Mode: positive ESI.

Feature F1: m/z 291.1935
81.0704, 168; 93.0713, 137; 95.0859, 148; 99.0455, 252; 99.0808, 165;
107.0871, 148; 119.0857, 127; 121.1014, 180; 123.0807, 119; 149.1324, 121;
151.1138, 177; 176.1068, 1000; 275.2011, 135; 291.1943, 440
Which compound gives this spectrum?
Low-mass fragments fit 149.1324 C11H17+, 123.0807 C8H11O+, 121.1014 C9H13+, 99.0808 C6H11O+, 95.0859 C7H11+, 81.0704 C6H9+. Retention 292 s.

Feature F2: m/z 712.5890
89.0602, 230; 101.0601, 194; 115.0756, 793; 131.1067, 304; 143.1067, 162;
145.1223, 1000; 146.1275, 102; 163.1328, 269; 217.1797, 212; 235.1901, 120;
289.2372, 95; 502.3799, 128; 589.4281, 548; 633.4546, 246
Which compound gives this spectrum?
Low-mass fragments fit 163.1328 C8H19O3+, 145.1223 C8H17O2+, 143.1067 C8H15O2+, 131.1067 C7H15O2+, 115.0756 C6H11O2+, 101.0601 C5H9O2+, 89.0602 C4H9O2+. Possible markers: 89.0602 (polyethylene glycol unit). Retention 360 s.

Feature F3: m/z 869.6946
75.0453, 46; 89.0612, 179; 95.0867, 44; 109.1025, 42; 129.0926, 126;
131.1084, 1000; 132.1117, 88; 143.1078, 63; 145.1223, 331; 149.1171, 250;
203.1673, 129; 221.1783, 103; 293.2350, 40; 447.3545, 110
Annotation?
Low-mass fragments fit 149.1171 C7H17O3+, 145.1223 C8H17O2+. Retention 404 s.

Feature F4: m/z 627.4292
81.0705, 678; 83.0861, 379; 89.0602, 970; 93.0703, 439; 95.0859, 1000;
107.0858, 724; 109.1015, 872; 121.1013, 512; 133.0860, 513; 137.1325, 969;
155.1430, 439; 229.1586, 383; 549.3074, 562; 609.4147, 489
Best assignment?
Ion formula probably C38H59O7+. Retention 327 s.
Peak assignments: 81.0705 = C6H9+; 83.0861 = C6H11+; 93.0703 = C7H9+; 95.0859 = C7H11+; 107.0858 = C8H11+; 109.1015 = C8H13+; 121.1013 = C9H13+; 137.1325 = C10H17+; 155.1430 = C10H19O+; 229.1586 = C16H21O+; 609.4147 = C38H57O6+ loss of H2O

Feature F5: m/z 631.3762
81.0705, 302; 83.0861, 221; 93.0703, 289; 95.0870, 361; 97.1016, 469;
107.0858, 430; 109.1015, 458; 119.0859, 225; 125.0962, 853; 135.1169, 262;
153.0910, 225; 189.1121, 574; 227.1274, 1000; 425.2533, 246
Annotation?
Low-mass fragments fit 135.1169 C10H15+, 125.0962 C8H13O+, 119.0859 C9H11+, 109.1015 C8H13+, 107.0858 C8H11+, 97.1016 C7H13+, 93.0703 C7H9+, 83.0861 C6H11+, 81.0705 C6H9+. Retention 306 s.

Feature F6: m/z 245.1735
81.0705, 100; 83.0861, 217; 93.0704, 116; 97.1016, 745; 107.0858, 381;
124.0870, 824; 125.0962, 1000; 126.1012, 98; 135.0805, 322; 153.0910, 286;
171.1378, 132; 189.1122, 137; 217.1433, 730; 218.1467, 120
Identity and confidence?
Likely Diethyl azelate, CCOC(=O)CCCCCCCC(=O)OCC (C13H24O4, [M+H]+). Likely class: Fatty Acyls. Retention 311 s.
Peak assignments: 81.0705 = C6H9+; 83.0861 = C6H11+; 93.0704 = C7H9+; 97.1016 = C7H13+; 107.0858 = C8H11+; 125.0962 = C8H13O+; 171.1378 = C10H19O2+ from *CCCCCCCC(=O)OCC; 189.1122 = C9H17O4+ loss of C4H8; 217.1433 = C11H21O4+ loss of C2H4
Structure candidates for C13H24O4 [M+H]+, most likely first: Diethyl azelate, CCOC(=O)CCCCCCCC(=O)OCC: 78%; something else: 22%

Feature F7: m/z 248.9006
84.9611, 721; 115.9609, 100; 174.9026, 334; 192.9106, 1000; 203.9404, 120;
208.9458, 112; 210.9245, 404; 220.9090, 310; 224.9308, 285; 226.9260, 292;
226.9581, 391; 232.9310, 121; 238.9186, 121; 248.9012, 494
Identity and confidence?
Reads as inorganic or metal-containing ion. Retention 499 s.

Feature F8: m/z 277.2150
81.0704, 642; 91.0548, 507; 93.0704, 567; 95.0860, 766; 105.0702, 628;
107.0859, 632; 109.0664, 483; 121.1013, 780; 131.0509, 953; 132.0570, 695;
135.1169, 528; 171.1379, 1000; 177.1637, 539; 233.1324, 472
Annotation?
Low-mass fragments fit 135.1169 C10H15+, 121.1013 C9H13+, 107.0859 C8H11+, 105.0702 C8H9+, 95.0860 C7H11+, 93.0704 C7H9+, 91.0548 C7H7+, 81.0704 C6H9+. Possible markers: 91.0548 (benzyl or tropylium). Retention 260 s.

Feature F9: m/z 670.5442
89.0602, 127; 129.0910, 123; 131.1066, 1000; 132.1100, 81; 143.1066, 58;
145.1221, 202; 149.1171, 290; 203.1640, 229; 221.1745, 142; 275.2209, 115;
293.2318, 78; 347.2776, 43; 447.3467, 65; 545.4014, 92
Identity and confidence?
Low-mass fragments fit 149.1171 C7H17O3+, 143.1066 C8H15O2+, 131.1066 C7H15O2+, 129.0910 C7H13O2+, 89.0602 C4H9O2+. Tentative formulas, best first: C39H76NO5S+, score 0.11. Retention 368 s.

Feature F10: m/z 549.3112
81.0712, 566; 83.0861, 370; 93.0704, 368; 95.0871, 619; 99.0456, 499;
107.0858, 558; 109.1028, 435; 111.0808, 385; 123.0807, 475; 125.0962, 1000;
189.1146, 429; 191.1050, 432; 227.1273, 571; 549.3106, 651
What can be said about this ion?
Low-mass fragments fit 125.0962 C8H13O+, 123.0807 C8H11O+, 111.0808 C7H11O+, 107.0858 C8H11+, 93.0704 C7H9+, 83.0861 C6H11+. Retention 275 s.

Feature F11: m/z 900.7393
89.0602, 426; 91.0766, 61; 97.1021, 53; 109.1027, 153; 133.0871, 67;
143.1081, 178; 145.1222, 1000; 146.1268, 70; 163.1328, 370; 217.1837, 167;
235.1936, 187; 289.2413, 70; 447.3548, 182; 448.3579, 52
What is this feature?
Low-mass fragments fit 163.1328 C8H19O3+, 89.0602 C4H9O2+. Possible markers: 89.0602 (polyethylene glycol unit). Retention 423 s.

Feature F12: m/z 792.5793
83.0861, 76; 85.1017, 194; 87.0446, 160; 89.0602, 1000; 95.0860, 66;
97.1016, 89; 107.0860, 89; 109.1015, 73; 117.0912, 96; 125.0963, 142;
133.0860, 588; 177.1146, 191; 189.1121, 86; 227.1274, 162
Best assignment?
Low-mass fragments fit 133.0860 C6H13O3+, 125.0963 C8H13O+, 117.0912 C6H13O2+, 109.1015 C8H13+, 107.0860 C8H11+, 97.1016 C7H13+, 95.0860 C7H11+, 89.0602 C4H9O2+, 87.0446 C4H7O2+, 85.1017 C6H13+, 83.0861 C6H11+. Possible markers: 133.0860 (polyethylene glycol unit), 89.0602 (polyethylene glycol unit). Retention 312 s.

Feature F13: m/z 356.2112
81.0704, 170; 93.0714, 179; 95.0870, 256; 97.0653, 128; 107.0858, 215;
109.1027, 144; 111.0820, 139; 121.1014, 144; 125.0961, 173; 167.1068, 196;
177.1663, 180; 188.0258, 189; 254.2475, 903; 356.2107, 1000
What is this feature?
Low-mass fragments fit 125.0961 C8H13O+, 121.1014 C9H13+, 107.0858 C8H11+, 97.0653 C6H9O+, 81.0704 C6H9+. Retention 272 s.

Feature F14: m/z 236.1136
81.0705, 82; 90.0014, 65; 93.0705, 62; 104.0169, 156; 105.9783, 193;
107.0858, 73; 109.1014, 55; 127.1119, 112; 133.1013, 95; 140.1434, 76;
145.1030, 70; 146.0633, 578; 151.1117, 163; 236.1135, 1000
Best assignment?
Tentative formulas, best first: C10H22NOS2+, score 0.62. If right, neutral C10H21NOS2, [M+H]+. Under C10H22NOS2+: assigned ions: 146.0633 C6H12NOS+, 140.1434 C9H18N+, 127.1119 C8H15O+, 109.1014 C8H13+, 107.0858 C8H11+, 105.9783 C2H4NS2+, 104.0169 C3H6NOS+, 93.0705 C7H9+, 90.0014 C2H4NOS+, 81.0705 C6H9+. Retention 270 s.

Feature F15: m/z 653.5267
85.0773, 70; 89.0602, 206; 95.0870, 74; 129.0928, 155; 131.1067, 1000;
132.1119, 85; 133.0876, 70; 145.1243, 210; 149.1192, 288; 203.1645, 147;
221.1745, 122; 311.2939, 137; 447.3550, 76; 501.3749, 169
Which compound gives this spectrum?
Low-mass fragments fit 131.1067 C7H15O2+, 89.0602 C4H9O2+. Possible markers: 89.0602 (polyethylene glycol unit). Retention 363 s.

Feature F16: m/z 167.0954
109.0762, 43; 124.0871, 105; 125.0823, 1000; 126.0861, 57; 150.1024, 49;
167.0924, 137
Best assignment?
No annotation. Retention 367 s.

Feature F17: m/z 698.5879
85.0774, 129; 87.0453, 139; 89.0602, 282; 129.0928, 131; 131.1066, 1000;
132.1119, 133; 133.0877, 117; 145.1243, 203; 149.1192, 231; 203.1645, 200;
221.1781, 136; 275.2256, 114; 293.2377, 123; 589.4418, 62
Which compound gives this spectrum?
Low-mass fragments fit 131.1066 C7H15O2+, 89.0602 C4H9O2+. Possible markers: 89.0602 (polyethylene glycol unit). Retention 364 s.

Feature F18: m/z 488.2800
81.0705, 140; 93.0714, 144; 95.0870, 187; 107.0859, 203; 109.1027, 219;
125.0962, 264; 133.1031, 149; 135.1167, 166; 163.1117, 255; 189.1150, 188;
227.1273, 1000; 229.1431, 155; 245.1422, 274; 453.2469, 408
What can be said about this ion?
Low-mass fragments fit 135.1167 C10H15+, 125.0962 C8H13O+, 107.0859 C8H11+, 81.0705 C6H9+. Retention 270 s.

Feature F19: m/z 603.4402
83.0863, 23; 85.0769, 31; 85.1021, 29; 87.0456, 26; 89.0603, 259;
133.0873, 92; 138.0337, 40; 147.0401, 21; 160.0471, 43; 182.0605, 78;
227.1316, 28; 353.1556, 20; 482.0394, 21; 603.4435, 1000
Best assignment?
Low-mass fragments fit 89.0603 C4H9O2+, 83.0863 C6H11+. Possible markers: 89.0603 (polyethylene glycol unit). Retention 370 s.

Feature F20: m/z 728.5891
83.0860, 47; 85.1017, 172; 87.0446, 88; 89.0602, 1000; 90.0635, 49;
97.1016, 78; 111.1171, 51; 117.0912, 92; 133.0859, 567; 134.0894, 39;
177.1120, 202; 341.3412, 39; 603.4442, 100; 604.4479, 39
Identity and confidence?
Tentatively CCCCCCCCCCCCCCCCCCOCCOCCOCCOCCOCCOCCOCCOCCOCCOCCO or a related isomer (C38H78O11, [M+NH4]+). Likely class: Organooxygen compounds. Retention 377 s.
Peak assignments: 83.0860 = C6H11+; 85.1017 = C6H13+; 87.0446 = C4H7O2+; 97.1016 = C7H13+; 111.1171 = C8H15+; 117.0912 = C6H13O2+
Structure candidates for C38H78O11 [M+NH4]+, most likely first: CCCCCCCCCCCCCCCCCCOCCOCCOCCOCCOCCOCCOCCOCCOCCOCCO: 53%; something else: 47%

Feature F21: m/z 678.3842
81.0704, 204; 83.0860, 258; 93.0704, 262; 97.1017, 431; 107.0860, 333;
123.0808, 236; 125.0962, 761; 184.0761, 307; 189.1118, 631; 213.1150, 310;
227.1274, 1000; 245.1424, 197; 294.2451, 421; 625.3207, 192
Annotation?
Low-mass fragments fit 125.0962 C8H13O+, 123.0808 C8H11O+, 107.0860 C8H11+, 97.1017 C7H13+, 93.0704 C7H9+, 83.0860 C6H11+, 81.0704 C6H9+. Retention 275 s.

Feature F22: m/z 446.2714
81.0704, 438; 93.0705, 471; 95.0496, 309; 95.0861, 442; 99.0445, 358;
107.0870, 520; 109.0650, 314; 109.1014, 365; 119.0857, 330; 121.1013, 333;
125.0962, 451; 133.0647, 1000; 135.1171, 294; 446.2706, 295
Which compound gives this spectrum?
Low-mass fragments fit 135.1171 C10H15+, 125.0962 C8H13O+, 121.1013 C9H13+, 119.0857 C9H11+, 109.1014 C8H13+, 109.0650 C7H9O+, 99.0445 C5H7O2+, 95.0861 C7H11+, 95.0496 C6H7O+, 93.0705 C7H9+, 81.0704 C6H9+. Retention 287 s.

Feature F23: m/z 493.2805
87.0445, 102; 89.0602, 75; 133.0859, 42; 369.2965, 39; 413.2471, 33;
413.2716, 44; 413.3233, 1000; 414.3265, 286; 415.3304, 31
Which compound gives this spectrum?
[M+Na]+ of C22H46O8S; probably CCCCCCCCCCCCCCOCCOCCOCCOCCOS(=O)(=O)O or a near isomer. Likely class: Organic sulfuric acids and derivatives. Retention 361 s.
Peak assignments: 87.0445 = C4H7O2+; 89.0602 = C4H9O2+; 133.0859 = C6H13O3+; 413.2716 = C21H42NaO4S+ loss of CH4O4; 413.3233 = C22H46NaO5+ loss of SO3
Structure candidates for C22H46O8S [M+Na]+, most likely first: CCCCCCCCCCCCCCOCCOCCOCCOCCOS(=O)(=O)O: 74%; something else: 26%

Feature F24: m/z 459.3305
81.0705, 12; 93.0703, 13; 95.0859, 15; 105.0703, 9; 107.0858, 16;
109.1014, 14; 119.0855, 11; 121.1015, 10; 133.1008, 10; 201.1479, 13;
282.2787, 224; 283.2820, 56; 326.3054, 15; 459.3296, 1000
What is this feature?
Low-mass fragments fit 119.0855 C9H11+, 109.1014 C8H13+, 107.0858 C8H11+, 95.0859 C7H11+, 93.0703 C7H9+, 81.0705 C6H9+. Retention 306 s.

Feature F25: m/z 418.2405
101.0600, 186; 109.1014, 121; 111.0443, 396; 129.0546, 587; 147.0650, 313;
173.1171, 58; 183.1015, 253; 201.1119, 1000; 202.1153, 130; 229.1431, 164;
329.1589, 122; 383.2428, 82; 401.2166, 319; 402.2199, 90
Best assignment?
Low-mass fragments fit 129.0546 C6H9O3+, 111.0443 C6H7O2+, 109.1014 C8H13+, 101.0600 C5H9O2+. Tentative formulas, best first: C18H37NNaO8+, score 0.37. Retention 287 s.

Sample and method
Organism or sample type: Homo sapiens
Acquired on: Q Exactive
Preparation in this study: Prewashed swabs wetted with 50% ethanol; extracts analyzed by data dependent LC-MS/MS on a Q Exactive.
Extract: 50% ethanol swab
Material: skin and surface swab
Data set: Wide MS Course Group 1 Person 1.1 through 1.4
